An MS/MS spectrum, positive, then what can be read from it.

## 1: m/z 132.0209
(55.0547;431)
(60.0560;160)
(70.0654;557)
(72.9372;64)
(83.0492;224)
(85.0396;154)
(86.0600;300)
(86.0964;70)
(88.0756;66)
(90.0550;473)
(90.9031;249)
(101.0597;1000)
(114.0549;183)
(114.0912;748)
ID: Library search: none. No confident formula. Fragments with one fitting formula: 85.0396 C3H5N2O+, 83.0492 C5H7O+, 55.0547 C4H7+. Elutes at 0.3 min.

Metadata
Source: Homo sapiens
Acquired on: Q Exactive
Preparation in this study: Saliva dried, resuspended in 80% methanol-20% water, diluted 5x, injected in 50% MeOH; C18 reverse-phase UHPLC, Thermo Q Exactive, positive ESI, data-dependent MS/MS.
This injection: time: 10:00 h; material: saliva; extract: 80% methanol
Study: SEED - Saliva Dataset
Repository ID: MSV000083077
